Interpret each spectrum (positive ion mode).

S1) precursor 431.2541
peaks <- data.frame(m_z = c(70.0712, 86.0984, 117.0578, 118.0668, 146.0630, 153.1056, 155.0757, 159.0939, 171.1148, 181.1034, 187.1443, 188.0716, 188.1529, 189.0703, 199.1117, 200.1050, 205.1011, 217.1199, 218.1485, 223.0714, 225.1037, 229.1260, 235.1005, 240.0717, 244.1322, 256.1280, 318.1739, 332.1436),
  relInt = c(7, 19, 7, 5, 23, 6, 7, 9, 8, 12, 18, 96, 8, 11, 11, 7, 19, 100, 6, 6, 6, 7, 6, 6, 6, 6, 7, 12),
  label = c(NA, NA, NA, "C8H8N+", NA, NA, NA, NA, "C13H15+", NA, "C9H19N2O2+", "C11H10NO2+", NA, "C15H9+", "C14H15O+", NA, "C16H13+", NA, NA, "C10H11N2O4+", "C14H13N2O+", NA, NA, NA, "C15H18NO2+", NA, NA, NA))
-> Tentative composition C24H35N2O5+. A better scan would help confirm this. Estimated probability 0.76. Retention time: 1.7 min.

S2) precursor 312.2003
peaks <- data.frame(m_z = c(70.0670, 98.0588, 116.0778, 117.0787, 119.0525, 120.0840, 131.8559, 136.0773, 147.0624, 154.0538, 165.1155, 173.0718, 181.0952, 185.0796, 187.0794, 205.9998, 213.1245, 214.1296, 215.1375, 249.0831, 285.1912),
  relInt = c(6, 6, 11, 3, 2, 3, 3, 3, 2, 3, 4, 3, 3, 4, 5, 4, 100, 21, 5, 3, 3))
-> Tentative composition C20H26NO2+. A better scan would help confirm this. Some main peaks are unassigned, so the spectrum may be mixed. Retention time: 1.9 min.

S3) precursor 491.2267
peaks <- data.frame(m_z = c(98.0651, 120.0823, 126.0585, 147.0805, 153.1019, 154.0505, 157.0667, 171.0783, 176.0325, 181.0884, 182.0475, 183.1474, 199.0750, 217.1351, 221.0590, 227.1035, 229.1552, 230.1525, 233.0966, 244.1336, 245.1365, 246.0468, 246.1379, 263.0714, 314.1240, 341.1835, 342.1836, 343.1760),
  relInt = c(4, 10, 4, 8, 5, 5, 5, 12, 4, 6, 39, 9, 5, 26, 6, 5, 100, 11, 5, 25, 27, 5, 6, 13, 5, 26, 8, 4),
  label = c(NA, "C8H10N+", NA, "C10H11O+", "C8H13N2O+", "C7H8NO3+", NA, NA, NA, NA, NA, NA, "C13H11O2+", "C13H17N2O+", NA, NA, "C11H21N2O3+", NA, NA, "C15H18NO2+", NA, "C6H8N5O6+", NA, NA, NA, NA, "C19H24N3O3+", NA))
-> Tentative composition C22H31N6O7+. This ion alone may not settle the call. Estimated probability 0.51. Retention time: 2.0 min.

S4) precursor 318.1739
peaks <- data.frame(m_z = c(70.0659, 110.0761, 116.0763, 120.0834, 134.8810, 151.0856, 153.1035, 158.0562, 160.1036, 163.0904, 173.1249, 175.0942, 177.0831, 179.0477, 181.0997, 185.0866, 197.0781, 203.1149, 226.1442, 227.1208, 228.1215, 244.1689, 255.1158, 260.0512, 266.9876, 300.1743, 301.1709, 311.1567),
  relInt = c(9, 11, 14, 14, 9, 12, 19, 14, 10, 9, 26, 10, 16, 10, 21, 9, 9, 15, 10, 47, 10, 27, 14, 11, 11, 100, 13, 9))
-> Tentative composition C18H24NO4+. A better scan would help confirm this. Some main peaks are unassigned, so the spectrum may be mixed. Retention time: 2.0 min.

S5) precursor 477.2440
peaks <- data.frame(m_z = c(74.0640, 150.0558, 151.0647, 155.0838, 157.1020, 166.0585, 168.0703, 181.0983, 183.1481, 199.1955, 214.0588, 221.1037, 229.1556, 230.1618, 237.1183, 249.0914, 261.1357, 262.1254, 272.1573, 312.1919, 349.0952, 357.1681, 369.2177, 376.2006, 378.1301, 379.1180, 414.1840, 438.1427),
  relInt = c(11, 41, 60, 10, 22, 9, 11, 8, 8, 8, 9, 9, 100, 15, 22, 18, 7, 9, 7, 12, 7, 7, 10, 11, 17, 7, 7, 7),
  label = c(NA, "C8H8NO2+", NA, "C12H11+", "C12H13+", NA, "C5H14NO3S+", "C9H13N2O2+", "C10H19N2O+", NA, NA, NA, "C11H21N2O3+", NA, NA, NA, NA, NA, "C12H22N3O4+", NA, NA, NA, NA, NA, "C14H24N3O7S+ (C6H13N lost)", NA, NA, NA))
-> Likely formula C20H36N4O7S ([M+H]+, ion C20H37N4O7S+). A better scan would help confirm this. Estimated probability 0.70. Retention time: 2.1 min.

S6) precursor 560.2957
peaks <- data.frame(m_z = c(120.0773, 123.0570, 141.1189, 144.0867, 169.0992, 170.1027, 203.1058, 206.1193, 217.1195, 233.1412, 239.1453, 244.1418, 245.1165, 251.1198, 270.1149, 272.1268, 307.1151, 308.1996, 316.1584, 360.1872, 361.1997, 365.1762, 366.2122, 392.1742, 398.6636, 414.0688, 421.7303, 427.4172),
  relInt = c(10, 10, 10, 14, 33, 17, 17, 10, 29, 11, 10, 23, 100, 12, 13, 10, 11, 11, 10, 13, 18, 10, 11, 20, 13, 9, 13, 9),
  label = c("C3H10N3O2+", "C6H7N2O+", NA, NA, "C13H13+", "C6H12N5O+", "C13H15O2+", "C12H16NO2+", "C9H17N2O4+", "C12H17N4O+", "C17H19O+", NA, "C15H17O3+", "C16H15N2O+", NA, NA, NA, NA, NA, NA, NA, NA, NA, "C14H26N5O8+", NA, NA, NA, NA))
-> Likely formula C24H41N5O10 ([M+H]+, ion C24H42N5O10+). A better scan would help confirm this. Estimated probability 0.82. Retention time: 2.2 min.
Structure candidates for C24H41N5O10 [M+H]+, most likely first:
  CCC(C)C(NC(=O)C(CCC(=O)O)NC(=O)C(N)C(C)O)C(=O)N1CCCC1C(=O)NC(C(=O)O)C(C)O (in silico) 0.10
  CC(C)CC(NC(=O)C(CCC(=O)O)NC(=O)C(N)C(C)O)C(=O)N1CCCC1C(=O)NC(C(=O)O)C(C)O (in silico) 0.06
  none of these 0.84

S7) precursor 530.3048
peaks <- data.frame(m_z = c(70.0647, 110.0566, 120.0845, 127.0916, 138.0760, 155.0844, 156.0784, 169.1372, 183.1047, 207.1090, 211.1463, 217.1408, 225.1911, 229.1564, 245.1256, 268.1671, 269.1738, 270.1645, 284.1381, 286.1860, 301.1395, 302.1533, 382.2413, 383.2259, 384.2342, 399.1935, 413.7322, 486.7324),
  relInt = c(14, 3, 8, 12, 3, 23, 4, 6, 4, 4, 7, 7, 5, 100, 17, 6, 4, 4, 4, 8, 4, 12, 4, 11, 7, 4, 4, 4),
  label = c("C4H8N+", NA, NA, NA, NA, "C12H11+", NA, NA, NA, NA, NA, NA, NA, NA, NA, NA, NA, NA, NA, "C12H24N5O3+", NA, "C16H20N3O3+", NA, NA, "C20H34NO6+", NA, NA, NA))
-> Tentatively CCC(C)C(NC(=O)C1CCCN1C(=O)CNC(=O)C1CCCN1C(=O)C(N)Cc1ccccc1)C(=O)O or a related isomer (C27H39N5O6, [M+H]+). Likely class: Polypeptides. A better scan would help confirm this. Estimated probability 0.52. Retention time: 2.6 min.
Structure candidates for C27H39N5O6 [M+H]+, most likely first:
  CCC(C)C(NC(=O)C1CCCN1C(=O)CNC(=O)C1CCCN1C(=O)C(N)Cc1ccccc1)C(=O)O 0.33
  CC(C)CC(NC(=O)C1CCCN1C(=O)CNC(=O)C1CCCN1C(=O)C(N)Cc1ccccc1)C(=O)O (in silico) 0.07
  CCC(C)C(NC(=O)C1CCCN1C(=O)C(Cc1ccccc1)NC(=O)C1CCCN1C(=O)CN)C(=O)O 0.03
  none of these 0.57

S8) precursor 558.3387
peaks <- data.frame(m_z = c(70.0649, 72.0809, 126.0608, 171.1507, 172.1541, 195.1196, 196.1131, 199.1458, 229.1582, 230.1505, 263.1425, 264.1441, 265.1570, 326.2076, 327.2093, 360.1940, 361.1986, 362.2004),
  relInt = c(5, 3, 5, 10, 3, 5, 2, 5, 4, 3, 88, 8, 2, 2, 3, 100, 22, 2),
  label = c("C4H8N+", NA, NA, "C9H19N2O+", NA, NA, NA, NA, NA, NA, "C19H19O+", NA, NA, NA, NA, "C19H26N3O4+", NA, NA))
-> Tentative composition C28H44N7O5+. This ion alone may not settle the call. Estimated probability 0.72. Retention time: 2.7 min.

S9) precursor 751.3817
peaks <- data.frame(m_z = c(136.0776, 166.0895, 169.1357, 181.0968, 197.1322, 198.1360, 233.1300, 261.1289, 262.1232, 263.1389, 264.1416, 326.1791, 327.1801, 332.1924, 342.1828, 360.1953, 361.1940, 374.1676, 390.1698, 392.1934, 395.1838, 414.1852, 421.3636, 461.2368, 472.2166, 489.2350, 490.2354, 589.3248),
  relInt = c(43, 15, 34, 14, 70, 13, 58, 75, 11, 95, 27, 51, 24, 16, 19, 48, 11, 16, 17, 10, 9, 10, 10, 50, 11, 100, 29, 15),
  label = c("C8H10NO+", NA, NA, "C9H13N2O2+", "C15H17+", NA, NA, NA, "C18H16NO+", "C14H19N2O3+", NA, NA, NA, "C13H26N5O5+", NA, NA, NA, NA, NA, NA, NA, NA, NA, NA, NA, NA, NA, NA))
-> Tentative composition C42H51N6O7+. Estimated probability 0.50. Retention time: 2.8 min.

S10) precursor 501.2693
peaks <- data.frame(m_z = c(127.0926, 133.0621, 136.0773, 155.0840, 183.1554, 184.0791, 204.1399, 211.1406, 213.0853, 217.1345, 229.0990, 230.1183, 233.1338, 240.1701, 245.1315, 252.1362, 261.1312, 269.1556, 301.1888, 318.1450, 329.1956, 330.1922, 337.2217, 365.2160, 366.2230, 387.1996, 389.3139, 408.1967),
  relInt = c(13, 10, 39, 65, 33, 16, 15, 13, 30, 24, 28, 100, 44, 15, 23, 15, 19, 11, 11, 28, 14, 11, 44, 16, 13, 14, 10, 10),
  label = c(NA, "C4H9N2O3+", "C8H10NO+", "C12H11+", NA, NA, "C13H18NO+", "C6H19N4O4+", NA, "C13H17N2O+", NA, "C14H16NO2+", NA, "C12H22N3O2+", NA, NA, NA, NA, NA, NA, NA, "C16H28NO6+", NA, NA, "C15H32N3O7+", NA, NA, NA))
-> Tentative composition C21H37N6O8+. The call may need more than this one scan. Estimated probability 0.75. Retention time: 2.8 min.

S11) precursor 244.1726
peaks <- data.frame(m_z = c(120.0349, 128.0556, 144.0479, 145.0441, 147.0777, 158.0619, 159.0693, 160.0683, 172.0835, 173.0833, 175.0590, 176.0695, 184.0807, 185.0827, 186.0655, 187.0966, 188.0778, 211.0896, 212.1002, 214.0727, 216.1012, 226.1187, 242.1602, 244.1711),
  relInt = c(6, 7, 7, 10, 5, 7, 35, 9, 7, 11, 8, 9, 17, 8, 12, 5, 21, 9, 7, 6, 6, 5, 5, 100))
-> Tentative composition C16H22NO+. A better scan would help confirm this. Retention time: 3.4 min.

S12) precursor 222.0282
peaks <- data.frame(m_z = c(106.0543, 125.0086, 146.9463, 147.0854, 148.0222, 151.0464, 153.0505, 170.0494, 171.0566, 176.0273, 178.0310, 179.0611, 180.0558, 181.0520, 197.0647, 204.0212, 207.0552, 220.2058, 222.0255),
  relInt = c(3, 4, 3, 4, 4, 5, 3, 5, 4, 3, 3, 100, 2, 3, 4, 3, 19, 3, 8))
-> Likely calcium adduct ion: CaC9H12NOS+. Estimated probability 0.74. Retention time: 3.4 min.

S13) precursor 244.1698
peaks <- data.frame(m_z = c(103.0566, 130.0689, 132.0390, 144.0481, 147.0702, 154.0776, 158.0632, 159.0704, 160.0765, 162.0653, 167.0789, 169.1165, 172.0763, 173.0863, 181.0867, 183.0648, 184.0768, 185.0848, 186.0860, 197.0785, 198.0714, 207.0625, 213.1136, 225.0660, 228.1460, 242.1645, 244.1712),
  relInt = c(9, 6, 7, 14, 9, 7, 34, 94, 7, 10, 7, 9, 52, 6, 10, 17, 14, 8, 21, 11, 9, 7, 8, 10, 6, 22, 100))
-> Likely formula C16H21NO ([M+H]+, ion C16H22NO+). Some main peaks are unassigned, so the spectrum may be mixed. Retention time: 3.4 min.

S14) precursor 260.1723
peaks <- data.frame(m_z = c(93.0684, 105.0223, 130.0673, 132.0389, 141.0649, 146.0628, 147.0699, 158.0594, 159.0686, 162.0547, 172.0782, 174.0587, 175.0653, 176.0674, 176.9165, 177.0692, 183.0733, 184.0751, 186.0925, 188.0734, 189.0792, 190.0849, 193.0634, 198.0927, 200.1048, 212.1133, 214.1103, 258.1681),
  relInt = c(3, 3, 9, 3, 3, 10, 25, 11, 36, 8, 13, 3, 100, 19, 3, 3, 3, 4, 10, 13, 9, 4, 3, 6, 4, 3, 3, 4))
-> Likely calcium adduct ion: CaC15H26N+. Estimated probability 0.82. Retention time: 3.5 min.

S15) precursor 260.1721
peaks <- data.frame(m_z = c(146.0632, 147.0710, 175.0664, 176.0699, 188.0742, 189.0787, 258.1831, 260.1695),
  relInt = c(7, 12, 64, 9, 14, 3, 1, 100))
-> Likely calcium adduct ion: CaC15H26N+. A better scan would help confirm this. Estimated probability 0.65. Retention time: 4.2 min.

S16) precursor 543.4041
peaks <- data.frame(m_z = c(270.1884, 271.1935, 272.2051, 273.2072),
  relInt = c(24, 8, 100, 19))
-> Tentative composition C36H51N2O2+. Some main peaks are unassigned, so the spectrum may be mixed. Retention time: 4.5 min.

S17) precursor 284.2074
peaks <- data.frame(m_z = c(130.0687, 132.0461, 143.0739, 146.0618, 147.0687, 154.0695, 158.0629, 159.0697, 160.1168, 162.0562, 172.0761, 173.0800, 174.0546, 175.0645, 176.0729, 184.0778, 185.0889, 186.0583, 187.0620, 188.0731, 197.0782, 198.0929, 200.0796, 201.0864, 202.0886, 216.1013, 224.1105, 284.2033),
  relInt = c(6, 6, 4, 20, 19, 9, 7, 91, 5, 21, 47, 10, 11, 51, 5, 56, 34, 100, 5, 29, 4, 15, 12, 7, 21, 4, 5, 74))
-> Likely calcium adduct ion: CaC15H32O2+. A better scan would help confirm this. Estimated probability 0.65. Retention time: 4.6 min.

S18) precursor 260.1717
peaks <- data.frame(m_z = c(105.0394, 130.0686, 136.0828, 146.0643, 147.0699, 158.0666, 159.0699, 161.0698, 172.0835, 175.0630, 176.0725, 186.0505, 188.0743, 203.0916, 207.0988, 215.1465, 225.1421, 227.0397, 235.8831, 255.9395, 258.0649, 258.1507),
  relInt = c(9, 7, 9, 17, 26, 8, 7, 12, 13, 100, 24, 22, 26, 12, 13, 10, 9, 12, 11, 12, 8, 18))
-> Likely calcium adduct ion: CaC15H26N+. A better scan would help confirm this. Estimated probability 0.66. Retention time: 5.0 min.

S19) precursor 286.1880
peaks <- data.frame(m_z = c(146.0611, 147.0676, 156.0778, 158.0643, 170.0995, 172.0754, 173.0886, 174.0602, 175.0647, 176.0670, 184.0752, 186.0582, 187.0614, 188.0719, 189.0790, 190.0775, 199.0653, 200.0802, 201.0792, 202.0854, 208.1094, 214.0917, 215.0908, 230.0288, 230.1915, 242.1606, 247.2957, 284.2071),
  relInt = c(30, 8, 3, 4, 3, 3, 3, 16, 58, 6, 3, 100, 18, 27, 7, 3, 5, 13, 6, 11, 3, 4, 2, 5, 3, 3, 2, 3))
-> Likely calcium adduct ion: CaC17H28N+. A better scan would help confirm this. Estimated probability 0.62. Retention time: 5.1 min.

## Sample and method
Organism: Pseudomonas aeruginosa
MS platform: microTOF LC
Sample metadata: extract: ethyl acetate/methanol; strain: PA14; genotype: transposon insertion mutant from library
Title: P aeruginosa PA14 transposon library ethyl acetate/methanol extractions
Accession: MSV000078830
